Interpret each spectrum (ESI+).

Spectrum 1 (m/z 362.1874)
318.125; 28 "C19H16N3O2+"
319.129; 4
332.136; 6
362.186; 100 "precursor"
Identity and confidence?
Tentative composition C22H24N3O2+. Retention time: 4.5 min.
Candidates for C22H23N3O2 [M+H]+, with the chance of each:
0.06 CCN(CC)c1ccc2c(C)c(-c3nc4ccccc4n3C)c(=O)oc2c1
0.05 CCN(CC)c1ccc2cc(-c3nc4cc(C)ccc4n3C)c(=O)oc2c1
0.89 something else

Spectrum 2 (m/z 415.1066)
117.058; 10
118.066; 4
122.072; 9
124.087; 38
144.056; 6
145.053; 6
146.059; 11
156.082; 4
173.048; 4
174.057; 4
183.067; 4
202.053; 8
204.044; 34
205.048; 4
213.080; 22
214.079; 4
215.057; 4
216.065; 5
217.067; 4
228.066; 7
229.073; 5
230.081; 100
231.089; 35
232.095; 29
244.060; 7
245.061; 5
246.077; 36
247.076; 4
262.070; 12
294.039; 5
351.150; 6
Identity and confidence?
By mass alone: 144.056 C8H6N3+, 124.087 C6H10N3+, 122.072 C6H8N3+. Retention time: 3.7 min.

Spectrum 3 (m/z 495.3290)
86.096; 4
110.072; 56 "C5H8N3+"
120.078; 4
123.043; 7
130.050; 4 "C5H8NO3+"
136.080; 4
138.066; 16 "C6H8N3O+"
147.043; 10 "C7H5N3O+•"
165.056; 8 "C9H9O3+"
165.127; 4
178.135; 39 "C10H16N3+"
179.137; 6
196.098; 4 "C10H14NO3+"
202.114; 4
203.083; 7 "C11H11N2O2+"
223.155; 100 "C11H19N4O+"
224.159; 18
249.021; 4
251.149; 38
252.155; 7
264.070; 5
271.020; 5
278.081; 13
280.124; 6
295.110; 6
307.030; 6
317.102; 6
324.092; 11
325.085; 7
341.077; 41
342.083; 8
346.221; 9
364.237; 11
416.118; 9
417.126; 4
493.124; 19
Best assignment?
Ion C24H43N6O5+, likely [M+H]+ of C24H42N6O5; structure open. Retention time: 3.1 min.

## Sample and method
Organism: Malus domestica
Instrument: maXis
Preparation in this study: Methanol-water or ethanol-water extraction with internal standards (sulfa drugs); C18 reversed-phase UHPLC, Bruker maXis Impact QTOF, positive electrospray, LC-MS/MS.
Run details: material: apple cider; strain: Newtown Pippin
